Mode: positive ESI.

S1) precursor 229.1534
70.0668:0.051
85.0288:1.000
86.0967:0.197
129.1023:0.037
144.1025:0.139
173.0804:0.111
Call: Low-mass fragments fit 144.1025 C7H14NO2+, 86.0967 C5H12N+, 85.0288 C4H5O2+. Formula: undetermined. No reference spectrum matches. Eluted at 0.8 min.

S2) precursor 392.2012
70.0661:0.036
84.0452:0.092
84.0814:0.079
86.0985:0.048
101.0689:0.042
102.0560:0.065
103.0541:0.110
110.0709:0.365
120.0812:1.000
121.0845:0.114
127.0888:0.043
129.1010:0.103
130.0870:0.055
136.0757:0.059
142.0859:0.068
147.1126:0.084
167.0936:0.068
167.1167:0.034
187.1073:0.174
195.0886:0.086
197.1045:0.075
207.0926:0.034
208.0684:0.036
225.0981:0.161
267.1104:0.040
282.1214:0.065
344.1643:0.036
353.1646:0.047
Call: Low-mass fragments fit 147.1126 C6H15N2O2+, 130.0870 C6H12NO2+, 120.0812 C8H10N+, 110.0709 C5H8N3+, 103.0541 C8H7+, 102.0560 C4H8NO2+, 84.0814 C5H10N+, 84.0452 C4H6NO+. Formula: undetermined. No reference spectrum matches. Eluted at 2.6 min.

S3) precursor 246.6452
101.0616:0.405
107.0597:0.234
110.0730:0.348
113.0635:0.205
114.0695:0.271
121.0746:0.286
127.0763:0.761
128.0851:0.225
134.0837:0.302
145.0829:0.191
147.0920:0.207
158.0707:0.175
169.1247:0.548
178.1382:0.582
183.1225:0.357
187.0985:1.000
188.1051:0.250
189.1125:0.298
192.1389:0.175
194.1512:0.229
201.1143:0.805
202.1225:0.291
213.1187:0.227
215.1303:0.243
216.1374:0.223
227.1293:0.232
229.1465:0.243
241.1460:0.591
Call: Formula: undetermined. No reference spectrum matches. Eluted at 2.6 min.

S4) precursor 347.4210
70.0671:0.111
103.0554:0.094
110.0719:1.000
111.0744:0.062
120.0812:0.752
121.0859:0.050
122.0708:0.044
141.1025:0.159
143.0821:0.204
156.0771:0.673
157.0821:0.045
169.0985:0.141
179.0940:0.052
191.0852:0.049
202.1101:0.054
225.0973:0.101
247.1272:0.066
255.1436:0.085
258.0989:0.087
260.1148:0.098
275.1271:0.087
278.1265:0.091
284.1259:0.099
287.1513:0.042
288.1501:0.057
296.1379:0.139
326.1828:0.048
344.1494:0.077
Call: Low-mass fragments fit 120.0812 C8H10N+, 103.0554 C8H7+. Formula: undetermined. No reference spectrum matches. Eluted at 2.7 min.

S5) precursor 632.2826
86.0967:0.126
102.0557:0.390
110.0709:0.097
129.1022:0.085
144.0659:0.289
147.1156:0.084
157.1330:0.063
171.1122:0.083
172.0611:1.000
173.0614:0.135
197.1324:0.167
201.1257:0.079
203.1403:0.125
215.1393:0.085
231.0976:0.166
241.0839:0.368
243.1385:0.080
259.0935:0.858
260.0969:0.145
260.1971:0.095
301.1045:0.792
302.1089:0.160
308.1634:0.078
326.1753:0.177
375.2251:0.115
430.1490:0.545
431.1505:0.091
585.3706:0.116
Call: Best ion formula, uncertain: C26H42N5O13+. Confidence 0.66. Eluted at 2.8 min.
Candidates for C26H41N5O13 [M+H]+, with the chance of each: CC(=O)NC(CCC(=O)O)C(=O)NC(CCC(=O)O)C(=O)NC(CCC(=O)O)C(=O)NC(CC(C)C)C(=O)NC(C)C(=O)O (in silico): 0.08 | CCC(C)C(NC(=O)C(CCC(=O)O)NC(=O)C(CCC(=O)O)NC(=O)C(CCC(=O)O)NC(C)=O)C(=O)NC(C)C(=O)O (in silico): 0.03 | something else: 0.89
Peak assignments: 86.0967: C5H12N+ | 102.0557: C4H8NO2+ | 110.0709: C5H8N3+ | 129.1022: C6H13N2O+ | 144.0659: C6H10NO3+ | 157.1330: C8H17N2O+ | 171.1122: C8H15N2O2+ | 197.1324: C15H17+ | 203.1403: C9H19N2O3+ | 215.1393: C10H19N2O3+ | 231.0976: C9H15N2O5+ | 241.0839: C10H13N2O5+ | 243.1385: C16H19O2+ | 259.0935: C10H15N2O6+ | 260.1971: C12H26N3O3+ | 301.1045: C12H17N2O7+ | 326.1753: C20H24NO3+ | 375.2251: C16H31N4O6+ | 430.1490: C17H24N3O10+

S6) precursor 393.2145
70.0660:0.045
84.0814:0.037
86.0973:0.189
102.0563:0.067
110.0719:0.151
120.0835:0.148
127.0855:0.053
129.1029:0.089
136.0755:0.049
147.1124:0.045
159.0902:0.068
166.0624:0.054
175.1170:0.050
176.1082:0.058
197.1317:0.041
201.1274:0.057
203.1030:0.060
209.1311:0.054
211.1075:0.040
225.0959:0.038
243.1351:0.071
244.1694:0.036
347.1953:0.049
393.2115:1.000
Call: Best ion formula, uncertain: C19H29N4O5+. This ion alone may not settle the call. Confidence 0.67. Eluted at 2.9 min.
Peak assignments: 70.0660: C4H8N+ | 84.0814: C5H10N+ | 86.0973: C5H12N+ | 110.0719: C5H8N3+ | 129.1029: C6H13N2O+ | 136.0755: C8H10NO+ | 147.1124: C6H15N2O2+ | 176.1082: C11H14NO+ | 197.1317: C15H17+ | 201.1274: C14H17O+ | 203.1030: C8H15N2O4+ | 211.1075: C10H15N2O3+ | 243.1351: C11H19N2O4+ | 244.1694: C16H22NO+ | 393.2115: C19H29N4O5+ precursor

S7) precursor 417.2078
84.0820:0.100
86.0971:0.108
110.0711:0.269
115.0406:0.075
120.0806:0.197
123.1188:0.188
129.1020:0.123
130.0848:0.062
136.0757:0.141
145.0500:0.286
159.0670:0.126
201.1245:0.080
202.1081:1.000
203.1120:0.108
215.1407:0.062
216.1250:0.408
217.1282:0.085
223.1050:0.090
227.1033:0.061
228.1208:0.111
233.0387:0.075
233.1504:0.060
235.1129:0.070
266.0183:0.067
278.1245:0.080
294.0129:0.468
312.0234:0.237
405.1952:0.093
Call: Low-mass fragments fit 120.0806 C8H10N+, 86.0971 C5H12N+, 84.0820 C5H10N+. Formula: undetermined. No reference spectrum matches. Eluted at 3.0 min.

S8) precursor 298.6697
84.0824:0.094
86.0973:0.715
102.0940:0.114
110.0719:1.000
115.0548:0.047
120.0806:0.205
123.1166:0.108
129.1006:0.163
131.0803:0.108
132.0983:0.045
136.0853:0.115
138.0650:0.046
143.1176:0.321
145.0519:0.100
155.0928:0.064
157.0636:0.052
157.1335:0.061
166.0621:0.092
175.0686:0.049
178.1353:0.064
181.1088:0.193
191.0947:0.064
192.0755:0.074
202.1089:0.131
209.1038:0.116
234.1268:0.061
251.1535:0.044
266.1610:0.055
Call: Low-mass fragments fit 86.0973 C5H12N+. Formula: undetermined. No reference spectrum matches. Eluted at 3.0 min.

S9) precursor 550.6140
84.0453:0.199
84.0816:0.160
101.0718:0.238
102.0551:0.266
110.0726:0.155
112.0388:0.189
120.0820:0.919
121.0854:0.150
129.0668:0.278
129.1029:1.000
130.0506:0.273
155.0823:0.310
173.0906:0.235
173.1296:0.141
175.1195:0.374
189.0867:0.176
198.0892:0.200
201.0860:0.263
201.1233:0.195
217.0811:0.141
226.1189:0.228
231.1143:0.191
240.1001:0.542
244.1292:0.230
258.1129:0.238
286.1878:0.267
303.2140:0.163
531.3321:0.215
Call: Low-mass fragments fit 130.0506 C5H8NO3+, 129.1029 C6H13N2O+, 120.0820 C8H10N+, 112.0388 C5H6NO2+, 102.0551 C4H8NO2+, 101.0718 C4H9N2O+, 84.0816 C5H10N+, 84.0453 C4H6NO+. Formula: undetermined. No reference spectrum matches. Eluted at 3.1 min.

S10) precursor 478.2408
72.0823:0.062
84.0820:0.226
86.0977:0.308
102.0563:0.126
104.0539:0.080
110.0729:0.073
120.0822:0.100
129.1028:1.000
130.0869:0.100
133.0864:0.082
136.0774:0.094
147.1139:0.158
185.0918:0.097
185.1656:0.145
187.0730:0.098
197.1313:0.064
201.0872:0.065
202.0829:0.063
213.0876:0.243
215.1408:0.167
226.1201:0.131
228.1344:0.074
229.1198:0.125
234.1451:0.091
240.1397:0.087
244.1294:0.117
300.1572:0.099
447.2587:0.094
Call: Low-mass fragments fit 130.0869 C6H12NO2+, 84.0820 C5H10N+. Formula: undetermined. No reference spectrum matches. Eluted at 3.1 min.

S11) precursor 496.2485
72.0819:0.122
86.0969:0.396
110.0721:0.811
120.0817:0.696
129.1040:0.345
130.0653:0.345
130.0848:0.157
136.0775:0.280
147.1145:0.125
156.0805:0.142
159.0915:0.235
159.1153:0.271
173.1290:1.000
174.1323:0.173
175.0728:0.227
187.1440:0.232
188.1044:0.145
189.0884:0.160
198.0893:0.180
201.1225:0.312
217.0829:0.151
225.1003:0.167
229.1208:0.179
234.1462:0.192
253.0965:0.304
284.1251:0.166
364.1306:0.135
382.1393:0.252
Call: Low-mass fragments fit 159.0915 C10H11N2+, 156.0805 C11H10N+, 130.0653 C9H8N+, 120.0817 C8H10N+, 86.0969 C5H12N+, 72.0819 C4H10N+. Formula: undetermined. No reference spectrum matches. Eluted at 3.3 min.

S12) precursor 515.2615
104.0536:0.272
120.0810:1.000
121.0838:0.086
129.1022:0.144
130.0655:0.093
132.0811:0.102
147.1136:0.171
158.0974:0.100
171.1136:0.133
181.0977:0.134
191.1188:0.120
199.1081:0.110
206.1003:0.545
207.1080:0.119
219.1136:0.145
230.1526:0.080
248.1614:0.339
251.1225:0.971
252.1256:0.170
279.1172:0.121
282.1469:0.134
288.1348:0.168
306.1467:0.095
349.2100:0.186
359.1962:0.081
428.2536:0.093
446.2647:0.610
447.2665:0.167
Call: Low-mass fragments fit 158.0974 C11H12N+, 132.0811 C9H10N+, 130.0655 C9H8N+, 120.0810 C8H10N+. Formula: undetermined. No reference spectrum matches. Eluted at 3.3 min.

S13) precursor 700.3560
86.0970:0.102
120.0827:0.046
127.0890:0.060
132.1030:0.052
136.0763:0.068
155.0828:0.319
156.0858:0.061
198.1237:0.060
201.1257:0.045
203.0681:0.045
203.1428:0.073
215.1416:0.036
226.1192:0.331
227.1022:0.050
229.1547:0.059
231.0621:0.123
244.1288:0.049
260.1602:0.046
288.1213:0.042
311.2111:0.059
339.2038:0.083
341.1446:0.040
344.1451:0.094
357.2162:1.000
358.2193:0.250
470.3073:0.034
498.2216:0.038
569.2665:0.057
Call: Low-mass fragments fit 136.0763 C8H10NO+, 132.1030 C6H14NO2+, 86.0970 C5H12N+. Formula: undetermined. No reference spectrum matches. Eluted at 3.4 min.

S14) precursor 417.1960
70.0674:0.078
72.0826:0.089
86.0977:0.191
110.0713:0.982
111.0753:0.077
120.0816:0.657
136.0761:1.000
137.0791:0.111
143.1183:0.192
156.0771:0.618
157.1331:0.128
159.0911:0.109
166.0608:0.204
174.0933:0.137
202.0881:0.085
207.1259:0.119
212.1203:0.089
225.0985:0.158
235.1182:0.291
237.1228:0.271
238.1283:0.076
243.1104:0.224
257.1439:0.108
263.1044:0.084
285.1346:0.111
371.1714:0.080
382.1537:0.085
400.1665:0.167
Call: Neutral losses: NH3 to 400.1665. Low-mass fragments fit 120.0816 C8H10N+. Formula: undetermined. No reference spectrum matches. Eluted at 3.4 min.

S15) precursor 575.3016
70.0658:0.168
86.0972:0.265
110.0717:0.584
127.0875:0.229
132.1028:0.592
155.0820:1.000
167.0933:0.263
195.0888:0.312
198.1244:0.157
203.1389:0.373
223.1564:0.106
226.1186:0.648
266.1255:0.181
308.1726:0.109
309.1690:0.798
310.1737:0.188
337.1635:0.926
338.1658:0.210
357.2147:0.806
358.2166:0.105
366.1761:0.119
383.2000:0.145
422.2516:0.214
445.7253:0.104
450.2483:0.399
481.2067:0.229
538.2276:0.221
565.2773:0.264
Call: Low-mass fragments fit 132.1028 C6H14NO2+, 127.0875 C6H11N2O+, 86.0972 C5H12N+, 70.0658 C4H8N+. Formula: undetermined. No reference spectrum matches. Eluted at 3.5 min.

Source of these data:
Species: Mus musculus
Mass spectrometer: impact
Study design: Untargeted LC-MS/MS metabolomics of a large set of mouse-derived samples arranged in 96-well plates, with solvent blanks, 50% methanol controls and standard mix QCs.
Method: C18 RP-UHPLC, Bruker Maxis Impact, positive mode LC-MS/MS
